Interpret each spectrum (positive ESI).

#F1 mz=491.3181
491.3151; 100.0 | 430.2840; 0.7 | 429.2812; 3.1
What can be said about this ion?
C23H48NaO9+; most likely C23H48O9 as [M+Na]+. No structure assigned. Likely class: Organooxygen compounds. This ion alone may not settle the call. Retention 6.6 min.

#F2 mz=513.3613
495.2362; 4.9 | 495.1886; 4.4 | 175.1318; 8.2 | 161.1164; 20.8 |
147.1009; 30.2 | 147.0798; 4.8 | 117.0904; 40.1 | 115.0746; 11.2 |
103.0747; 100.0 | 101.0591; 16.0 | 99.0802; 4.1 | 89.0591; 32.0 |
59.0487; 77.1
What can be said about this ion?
C25H53O10+; most likely C25H52O10 as [M+H]+. No structure assigned. This scan alone may not settle the call. Retention 6.6 min.

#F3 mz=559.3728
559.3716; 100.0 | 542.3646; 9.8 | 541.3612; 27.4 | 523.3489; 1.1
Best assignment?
Mass differences fit H2O to 541.3612. Tentative composition C32H51N2O6+. Retention 6.8 min.
Ranked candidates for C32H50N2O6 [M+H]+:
- CC1CC(C)CC(C)C(O)C(C#N)=CC=CCC(C2CCCC2C(=O)N2CCOCC2)OC(=O)CC(O)C(C)C1 (12%)
- CC1(C)CC(C(CC(=O)O)NC(=O)CON=C2C=C3CCC4C(CCC5(C)C4CCC5(C)O)C3(C)CC2)CCO1 (4%)
- not listed (84%)

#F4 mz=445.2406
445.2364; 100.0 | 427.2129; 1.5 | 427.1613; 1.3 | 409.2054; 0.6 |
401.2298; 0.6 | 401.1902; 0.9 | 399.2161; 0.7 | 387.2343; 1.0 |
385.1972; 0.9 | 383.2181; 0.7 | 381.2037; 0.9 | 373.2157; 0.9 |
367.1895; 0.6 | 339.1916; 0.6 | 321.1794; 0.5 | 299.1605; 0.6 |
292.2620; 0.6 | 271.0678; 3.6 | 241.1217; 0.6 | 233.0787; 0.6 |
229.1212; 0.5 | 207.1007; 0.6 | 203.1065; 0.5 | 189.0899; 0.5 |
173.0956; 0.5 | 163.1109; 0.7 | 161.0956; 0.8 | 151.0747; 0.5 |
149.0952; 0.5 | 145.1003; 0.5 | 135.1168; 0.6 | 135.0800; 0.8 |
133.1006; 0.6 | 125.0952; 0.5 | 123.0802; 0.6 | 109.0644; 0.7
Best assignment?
Tentative composition C20H38NaO9+. This ion alone may not settle the call. Retention 6.9 min.

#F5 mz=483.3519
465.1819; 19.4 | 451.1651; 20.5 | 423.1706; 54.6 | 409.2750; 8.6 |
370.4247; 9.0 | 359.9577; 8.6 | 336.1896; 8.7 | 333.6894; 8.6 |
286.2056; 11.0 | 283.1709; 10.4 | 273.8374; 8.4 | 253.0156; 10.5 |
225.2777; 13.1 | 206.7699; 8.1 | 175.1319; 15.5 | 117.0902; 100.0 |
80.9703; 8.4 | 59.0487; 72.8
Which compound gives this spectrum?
[M+H]+ of C24H50O9, probably PPG (8), CC(O)COC(C)COC(C)COC(C)COC(C)COC(C)COC(C)COC(C)CO. Likely class: Organooxygen compounds. Retention 7.1 min.
Ranked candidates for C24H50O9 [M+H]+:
- PPG (8), CC(O)COC(C)COC(C)COC(C)COC(C)COC(C)COC(C)COC(C)CO (77%)
- CC(O)COC(C)COC(C)COC(C)COCC(C)OCC(C)OCC(C)OCC(C)O (13%)
- not listed (10%)

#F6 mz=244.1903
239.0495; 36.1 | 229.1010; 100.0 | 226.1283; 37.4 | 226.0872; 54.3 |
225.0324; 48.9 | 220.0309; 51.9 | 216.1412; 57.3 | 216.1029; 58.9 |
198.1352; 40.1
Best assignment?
The ion is C13H26NO3+. This scan alone may not settle the call. Retention 6.4 min.

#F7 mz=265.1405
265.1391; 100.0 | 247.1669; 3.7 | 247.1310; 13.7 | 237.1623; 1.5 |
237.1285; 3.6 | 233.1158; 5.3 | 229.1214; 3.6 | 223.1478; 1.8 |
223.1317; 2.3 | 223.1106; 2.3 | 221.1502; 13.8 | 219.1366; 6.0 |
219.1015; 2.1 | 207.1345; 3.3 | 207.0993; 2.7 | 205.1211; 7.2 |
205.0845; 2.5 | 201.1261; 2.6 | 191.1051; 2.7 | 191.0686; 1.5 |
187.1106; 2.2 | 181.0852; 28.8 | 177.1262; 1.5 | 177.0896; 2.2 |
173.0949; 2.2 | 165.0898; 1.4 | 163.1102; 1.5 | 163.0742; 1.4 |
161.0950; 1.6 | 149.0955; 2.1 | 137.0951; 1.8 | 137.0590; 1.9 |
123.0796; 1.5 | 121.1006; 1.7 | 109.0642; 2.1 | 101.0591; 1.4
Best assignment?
Mass differences fit CO2 to 221.1502. Tentative composition C13H22NaO4+. Retention 6.4 min.

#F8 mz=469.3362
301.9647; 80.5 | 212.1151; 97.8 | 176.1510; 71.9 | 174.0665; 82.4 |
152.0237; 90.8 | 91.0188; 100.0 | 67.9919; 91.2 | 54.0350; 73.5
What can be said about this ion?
Tentative composition C23H49O9+. This scan alone may not settle the call. Retention 6.5 min.

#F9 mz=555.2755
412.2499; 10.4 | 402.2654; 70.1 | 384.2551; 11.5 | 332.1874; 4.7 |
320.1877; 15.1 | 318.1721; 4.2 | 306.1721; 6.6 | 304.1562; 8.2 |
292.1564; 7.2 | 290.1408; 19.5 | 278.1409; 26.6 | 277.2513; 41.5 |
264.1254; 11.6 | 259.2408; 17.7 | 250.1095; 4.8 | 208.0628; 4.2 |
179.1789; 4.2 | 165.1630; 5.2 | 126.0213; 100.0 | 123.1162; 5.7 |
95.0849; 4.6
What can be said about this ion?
C24H47N2O8S2+; most likely C24H46N2O8S2 as [M+H]+. No structure assigned. Retention 6.8 min.

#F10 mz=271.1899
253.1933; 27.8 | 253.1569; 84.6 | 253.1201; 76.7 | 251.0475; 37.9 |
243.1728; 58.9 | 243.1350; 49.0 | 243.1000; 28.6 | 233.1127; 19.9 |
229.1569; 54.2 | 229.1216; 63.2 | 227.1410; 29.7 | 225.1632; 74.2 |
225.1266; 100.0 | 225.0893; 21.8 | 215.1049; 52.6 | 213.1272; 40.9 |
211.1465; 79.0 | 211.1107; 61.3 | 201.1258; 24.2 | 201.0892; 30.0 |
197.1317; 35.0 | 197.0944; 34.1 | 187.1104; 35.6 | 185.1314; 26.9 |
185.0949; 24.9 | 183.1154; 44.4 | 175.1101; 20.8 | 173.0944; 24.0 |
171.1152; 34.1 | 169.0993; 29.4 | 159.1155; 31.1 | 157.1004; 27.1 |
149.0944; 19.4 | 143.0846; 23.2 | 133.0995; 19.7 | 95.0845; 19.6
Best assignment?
The ion is C15H27O4+. This scan alone may not settle the call. Retention 6.8 min.

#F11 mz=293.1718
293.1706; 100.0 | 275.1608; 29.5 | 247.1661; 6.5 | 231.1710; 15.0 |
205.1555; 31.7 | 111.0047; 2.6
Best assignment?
Mass differences fit H2O to 275.1608, CH2O2 to 247.1661. C15H26NaO4+; most likely C15H26O4 as [M+Na]+. No structure assigned. Retention 6.7 min.

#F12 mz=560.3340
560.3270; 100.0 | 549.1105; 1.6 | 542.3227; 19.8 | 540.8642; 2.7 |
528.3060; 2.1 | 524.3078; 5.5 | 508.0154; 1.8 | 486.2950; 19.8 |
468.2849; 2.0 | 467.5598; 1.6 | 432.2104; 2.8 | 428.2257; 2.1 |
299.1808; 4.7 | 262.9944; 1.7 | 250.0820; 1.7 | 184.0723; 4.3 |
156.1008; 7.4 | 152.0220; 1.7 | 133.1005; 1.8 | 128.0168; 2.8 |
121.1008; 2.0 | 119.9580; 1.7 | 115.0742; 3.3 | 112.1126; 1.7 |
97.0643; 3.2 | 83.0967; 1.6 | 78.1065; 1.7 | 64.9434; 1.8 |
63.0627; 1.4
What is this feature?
Mass differences fit H2O to 542.3227, CH4O to 528.3060. By mass alone: 156.1008 C8H14NO2+, 133.1005 C10H13+, 121.1008 C9H13+, 97.0643 C6H9O+. Formula candidates: C33H47NNaO5+, score 0.15. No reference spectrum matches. Retention 6.7 min.

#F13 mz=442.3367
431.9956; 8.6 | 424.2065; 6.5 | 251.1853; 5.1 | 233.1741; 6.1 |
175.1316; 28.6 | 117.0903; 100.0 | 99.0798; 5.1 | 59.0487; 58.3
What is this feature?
[M+NH4]+ of C21H44O8, probably PPG (7), CC(O)COC(C)COC(C)COC(C)COC(C)COC(C)COC(C)CO. Likely class: Organooxygen compounds. Retention 6.4 min.
Ranked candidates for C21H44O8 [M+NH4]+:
- PPG (7), CC(O)COC(C)COC(C)COC(C)COC(C)COC(C)COC(C)CO (82%)
- CC(O)COCC(C)OCC(C)OCC(C)OCC(C)OCC(C)OCC(C)O (3%)
- not listed (15%)

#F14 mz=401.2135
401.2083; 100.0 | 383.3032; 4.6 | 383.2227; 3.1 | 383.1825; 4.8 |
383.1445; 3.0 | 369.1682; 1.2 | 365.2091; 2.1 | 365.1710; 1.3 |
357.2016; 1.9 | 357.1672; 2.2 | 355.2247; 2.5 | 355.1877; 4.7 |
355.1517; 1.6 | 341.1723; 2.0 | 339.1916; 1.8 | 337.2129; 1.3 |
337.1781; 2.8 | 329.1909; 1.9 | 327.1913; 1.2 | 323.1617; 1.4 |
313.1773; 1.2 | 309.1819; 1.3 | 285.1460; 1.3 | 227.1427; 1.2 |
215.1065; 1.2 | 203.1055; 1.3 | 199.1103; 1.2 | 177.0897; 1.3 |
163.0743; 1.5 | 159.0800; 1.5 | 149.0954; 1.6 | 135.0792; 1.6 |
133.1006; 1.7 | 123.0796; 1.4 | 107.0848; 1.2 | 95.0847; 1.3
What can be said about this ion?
By mass alone: 149.0954 C10H13O+, 133.1006 C10H13+, 123.0796 C8H11O+, 107.0848 C8H11+, 95.0847 C7H11+. No confident formula. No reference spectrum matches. Retention 6.8 min.

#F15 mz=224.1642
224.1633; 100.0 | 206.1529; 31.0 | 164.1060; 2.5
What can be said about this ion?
Mass differences fit H2O to 206.1529. C13H22NO2+; most likely C13H21NO2 as [M+H]+. No structure assigned. Retention 7.0 min.

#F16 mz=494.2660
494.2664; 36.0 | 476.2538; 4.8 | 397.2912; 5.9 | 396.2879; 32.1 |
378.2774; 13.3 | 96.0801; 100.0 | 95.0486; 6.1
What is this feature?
Mass differences fit H3PO4 to 396.2879. By mass alone: 96.0801 C6H10N+, 95.0486 C6H7O+. Formula candidates: C27H41ClNO5+, score 0.08. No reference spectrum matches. Retention 6.8 min.

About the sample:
Source given for the study: environmental samples
Acquired on: LTQ Orbitrap Elite
This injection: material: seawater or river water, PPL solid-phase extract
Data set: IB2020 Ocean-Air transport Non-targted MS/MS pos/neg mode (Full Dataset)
